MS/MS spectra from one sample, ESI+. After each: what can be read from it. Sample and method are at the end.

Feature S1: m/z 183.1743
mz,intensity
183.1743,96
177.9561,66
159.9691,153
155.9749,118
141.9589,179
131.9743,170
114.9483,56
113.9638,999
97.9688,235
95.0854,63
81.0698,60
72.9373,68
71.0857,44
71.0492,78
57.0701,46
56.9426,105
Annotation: Likely formula C12H22O ([M+H]+, ion C12H23O+). Some main peaks are unassigned, so the spectrum may be mixed.

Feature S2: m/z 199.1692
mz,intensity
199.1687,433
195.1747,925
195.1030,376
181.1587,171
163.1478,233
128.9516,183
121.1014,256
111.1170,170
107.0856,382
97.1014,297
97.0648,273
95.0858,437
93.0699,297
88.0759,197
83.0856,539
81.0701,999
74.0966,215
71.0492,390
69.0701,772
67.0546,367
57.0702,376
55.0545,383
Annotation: Likely formula C12H22O2 ([M+H]+, ion C12H23O2+). Estimated probability 0.72.
Peak assignments: 55.0545 C4H7+; 57.0702 C4H9+; 67.0546 C5H7+; 69.0701 C5H9+; 71.0492 C4H7O+; 81.0701 C6H9+; 83.0856 C6H11+; 93.0699 C7H9+; 95.0858 C7H11+; 97.0648 C6H9O+; 97.1014 C7H13+; 107.0856 C8H11+ (loss of C4H12O2); 111.1170 C8H15+ (loss of C4H8O2); 121.1014 C9H13+ (loss of C3H10O2); 163.1478 C12H19+ (loss of 2 H2O); 181.1587 C12H21O+ (loss of H2O); 199.1687 C12H23O2+ (precursor)

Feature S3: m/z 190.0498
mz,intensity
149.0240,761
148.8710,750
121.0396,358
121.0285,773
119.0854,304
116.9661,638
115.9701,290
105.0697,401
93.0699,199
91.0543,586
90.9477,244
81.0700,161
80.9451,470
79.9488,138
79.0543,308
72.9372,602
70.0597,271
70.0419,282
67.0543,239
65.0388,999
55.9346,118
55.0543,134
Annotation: The ion is C10H8NO3+. Some main peaks are unassigned, so the spectrum may be mixed.

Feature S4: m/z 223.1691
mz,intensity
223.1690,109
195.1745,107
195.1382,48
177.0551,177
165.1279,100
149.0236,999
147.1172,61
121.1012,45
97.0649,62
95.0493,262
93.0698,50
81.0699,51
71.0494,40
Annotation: Likely formula C14H22O2 ([M+H]+, ion C14H23O2+). Some main peaks are unassigned, so the spectrum may be mixed.

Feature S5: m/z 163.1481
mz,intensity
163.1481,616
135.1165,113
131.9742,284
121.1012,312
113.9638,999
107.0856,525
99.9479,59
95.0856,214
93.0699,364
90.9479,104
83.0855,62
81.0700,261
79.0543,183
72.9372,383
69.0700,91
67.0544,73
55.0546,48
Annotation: The ion is C12H19+. Estimated probability 0.99.
Peak assignments: 55.0546 C4H7+; 67.0544 C5H7+ (loss of C7H12); 69.0700 C5H9+ (loss of C7H10); 79.0543 C6H7+ (loss of C6H12); 81.0700 C6H9+ (loss of C6H10); 83.0855 C6H11+ (loss of C6H8); 93.0699 C7H9+ (loss of C5H10); 95.0856 C7H11+ (loss of C5H8); 107.0856 C8H11+ (loss of C4H8); 121.1012 C9H13+ (loss of C3H6); 135.1165 C10H15+ (loss of C2H4); 163.1481 C12H19+ (precursor)

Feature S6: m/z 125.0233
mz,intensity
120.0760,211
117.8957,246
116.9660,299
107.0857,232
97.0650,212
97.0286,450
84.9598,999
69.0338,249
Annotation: Likely formula C6H4O3 ([M+H]+, ion C6H5O3+). Some main peaks are unassigned, so the spectrum may be mixed.

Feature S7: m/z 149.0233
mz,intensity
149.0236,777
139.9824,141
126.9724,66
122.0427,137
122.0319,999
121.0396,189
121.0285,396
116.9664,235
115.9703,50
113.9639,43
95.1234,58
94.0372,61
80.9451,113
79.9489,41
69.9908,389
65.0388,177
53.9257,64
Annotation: Tentative composition C8H5O3+. This spectrum alone may not be enough to confirm it. Some main peaks are unassigned, so the spectrum may be mixed.

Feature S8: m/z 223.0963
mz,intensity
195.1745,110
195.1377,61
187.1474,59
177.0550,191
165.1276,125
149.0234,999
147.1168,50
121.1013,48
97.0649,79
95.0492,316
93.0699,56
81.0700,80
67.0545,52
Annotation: [M+H]+ of C12H14O4, probably Diethyl phthalate, CCOC(=O)c1ccccc1C(=O)OCC. Estimated probability 0.82.
Peak assignments: 67.0545 C5H7+; 81.0700 C6H9+; 93.0699 C7H9+; 95.0492 C6H7O+; 97.0649 C6H9O+; 121.1013 C9H13+; 149.0234 C8H5O3+ (loss of C4H10O); 177.0550 C10H9O3+ (loss of C2H6O)
Chance of each structure for C12H14O4 [M+H]+: Diethyl phthalate, CCOC(=O)c1ccccc1C(=O)OCC 0.82; 3,3-diethoxy-2-benzofuran-1-one, CCOC1(OCC)OC(=O)c2ccccc21 0.06; other 0.12
